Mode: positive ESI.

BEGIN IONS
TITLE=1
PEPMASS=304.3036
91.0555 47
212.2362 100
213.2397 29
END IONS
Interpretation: Best ion formula, uncertain: C21H38N+. Eluted at 830 s.
Peak formulas, by exact mass: 91.0555: C7H7+ | 212.2362: C14H30N+

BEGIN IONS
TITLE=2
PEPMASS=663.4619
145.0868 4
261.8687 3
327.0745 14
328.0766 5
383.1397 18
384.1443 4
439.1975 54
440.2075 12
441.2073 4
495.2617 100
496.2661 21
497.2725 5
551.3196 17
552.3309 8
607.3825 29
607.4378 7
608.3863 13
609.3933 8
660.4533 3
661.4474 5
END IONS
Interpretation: [M+H]+ of C42H63O4P, probably Tris(2,4-di-tert-butylphenyl)phosphate, CC(C)(C)c1ccc(OP(=O)(Oc2ccc(C(C)(C)C)cc2C(C)(C)C)Oc2ccc(C(C)(C)C)cc2C(C)(C)C)c(C(C)(C)C)c1. Class: Organic phosphoric acids and derivatives. Eluted at 842 s.
Possible structures for C42H63O4P [M+H]+ (probability): Tris(2,4-di-tert-butylphenyl)phosphate, CC(C)(C)c1ccc(OP(=O)(Oc2ccc(C(C)(C)C)cc2C(C)(C)C)Oc2ccc(C(C)(C)C)cc2C(C)(C)C)c(C(C)(C)C)c1 (0.83) | something else (0.17)
Peak formulas, by exact mass: 327.0745: C18H16O4P+ | 383.1397: C22H24O4P+ | 495.2617: C30H40O4P+

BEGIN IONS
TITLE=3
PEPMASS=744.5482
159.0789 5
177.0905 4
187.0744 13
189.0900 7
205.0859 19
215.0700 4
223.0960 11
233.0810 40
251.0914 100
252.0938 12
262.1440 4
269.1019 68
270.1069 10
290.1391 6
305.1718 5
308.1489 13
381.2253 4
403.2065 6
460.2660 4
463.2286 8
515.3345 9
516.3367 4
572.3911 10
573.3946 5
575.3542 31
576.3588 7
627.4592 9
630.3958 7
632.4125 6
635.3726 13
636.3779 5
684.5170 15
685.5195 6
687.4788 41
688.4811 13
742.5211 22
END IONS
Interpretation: Best ion formula, uncertain: C41H79NO8P+. This scan alone may not settle the call. Eluted at 774 s.
Peak formulas, by exact mass: 159.0789: C11H11O+ | 177.0905: C11H13O2+ | 189.0900: C12H13O2+ | 205.0859: C12H13O3+ | 223.0960: C12H15O4+ | 251.0914: C13H15O5+ | 262.1440: C15H20NO3+ | 305.1718: C18H25O4+ | 308.1489: C16H22NO5+ | 627.4592: C39H64O4P+

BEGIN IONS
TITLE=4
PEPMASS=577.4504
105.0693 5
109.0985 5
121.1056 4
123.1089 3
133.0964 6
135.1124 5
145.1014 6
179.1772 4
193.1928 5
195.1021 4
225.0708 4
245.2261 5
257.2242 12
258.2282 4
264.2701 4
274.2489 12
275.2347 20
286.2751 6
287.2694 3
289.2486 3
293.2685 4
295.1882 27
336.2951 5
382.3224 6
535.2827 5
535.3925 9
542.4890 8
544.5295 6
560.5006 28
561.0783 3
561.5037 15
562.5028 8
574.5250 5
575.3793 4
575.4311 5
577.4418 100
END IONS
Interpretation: Best ion formula, uncertain: C35H61O6+. This scan alone may not settle the call. Eluted at 779 s.

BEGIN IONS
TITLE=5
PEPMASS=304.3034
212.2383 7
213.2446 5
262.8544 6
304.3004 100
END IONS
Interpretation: Best ion formula, uncertain: C21H38N+. This scan alone may not settle the call. Eluted at 797 s.
Peak formulas, by exact mass: 212.2383: C14H30N+ | 304.3004: C21H38N+ precursor

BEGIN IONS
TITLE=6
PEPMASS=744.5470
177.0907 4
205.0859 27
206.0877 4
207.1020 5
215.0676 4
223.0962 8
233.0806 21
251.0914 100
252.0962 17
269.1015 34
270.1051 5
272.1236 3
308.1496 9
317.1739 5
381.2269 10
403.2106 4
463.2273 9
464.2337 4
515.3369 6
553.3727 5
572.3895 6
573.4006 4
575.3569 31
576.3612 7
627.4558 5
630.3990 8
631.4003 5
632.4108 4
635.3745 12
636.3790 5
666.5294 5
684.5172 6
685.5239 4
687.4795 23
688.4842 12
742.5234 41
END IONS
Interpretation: Best ion formula, uncertain: C41H79NO8P+. This scan alone may not settle the call. Eluted at 773 s.
Peak formulas, by exact mass: 205.0859: C12H13O3+ | 207.1020: C12H15O3+ | 223.0962: C12H15O4+ | 251.0914: C13H15O5+ | 308.1496: C16H22NO5+ | 627.4558: C39H64O4P+ | 685.5239: C39H74O7P+ | 688.4842: C37H71NO8P+

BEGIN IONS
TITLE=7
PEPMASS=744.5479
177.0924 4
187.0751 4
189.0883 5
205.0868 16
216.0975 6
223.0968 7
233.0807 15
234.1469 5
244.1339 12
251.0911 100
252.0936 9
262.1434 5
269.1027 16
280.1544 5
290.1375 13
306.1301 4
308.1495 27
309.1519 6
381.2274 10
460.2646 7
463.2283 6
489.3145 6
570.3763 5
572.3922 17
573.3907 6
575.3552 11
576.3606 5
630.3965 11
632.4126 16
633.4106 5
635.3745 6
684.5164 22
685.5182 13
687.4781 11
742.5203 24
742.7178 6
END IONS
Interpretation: Best ion formula, uncertain: C41H79NO8P+. This scan alone may not settle the call. Eluted at 778 s.
Peak formulas, by exact mass: 177.0924: C11H13O2+ | 205.0868: C12H13O3+ | 216.0975: C6H19NO5P+ | 223.0968: C12H15O4+ | 234.1469: C14H20NO2+ | 244.1339: C15H18NO2+ | 251.0911: C13H15O5+ | 262.1434: C15H20NO3+ | 280.1544: C15H22NO4+ | 308.1495: C16H22NO5+ | 573.3907: C31H58O7P+ | 685.5182: C39H74O7P+

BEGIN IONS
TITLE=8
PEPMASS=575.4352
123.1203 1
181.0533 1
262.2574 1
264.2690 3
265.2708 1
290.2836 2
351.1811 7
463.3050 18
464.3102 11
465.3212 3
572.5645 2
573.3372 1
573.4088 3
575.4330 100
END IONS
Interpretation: C33H60NaO6+; most likely C33H60O6 as [M+Na]+. No structure assigned. Eluted at 796 s.
Possible structures for C33H60O6 [M+Na]+ (probability): tris(2-ethylhexyl) cyclohexane-1,2,4-tricarboxylate, CCCCC(CC)COC(=O)C1CCC(C(=O)OCC(CC)CCCC)C(C(=O)OCC(CC)CCCC)C1 (0.25) | tris(2-ethylhexyl) cyclohexane-1,3,5-tricarboxylate, CCCCC(CC)COC(=O)C1CC(C(=O)OCC(CC)CCCC)CC(C(=O)OCC(CC)CCCC)C1 (0.10) | tris(2-ethylhexyl) cyclohexane-1,2,3-tricarboxylate, CCCCC(CC)COC(=O)C1CCCC(C(=O)OCC(CC)CCCC)C1C(=O)OCC(CC)CCCC (0.04) | tris(6-methylheptyl) cyclohexane-1,2,4-tricarboxylate, CC(C)CCCCCOC(=O)C1CCC(C(=O)OCCCCCC(C)C)C(C(=O)OCCCCCC(C)C)C1 (0.03) | something else (0.58)
Peak formulas, by exact mass: 351.1811: C17H28NaO6+ | 463.3050: C25H44NaO6+ | 575.4330: C33H60NaO6+ precursor

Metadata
Source: Cyanobacteria
Mass spectrometer: maXis
Preparation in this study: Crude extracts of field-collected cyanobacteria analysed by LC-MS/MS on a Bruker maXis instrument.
Method: maXis LC-MS/MS
Material: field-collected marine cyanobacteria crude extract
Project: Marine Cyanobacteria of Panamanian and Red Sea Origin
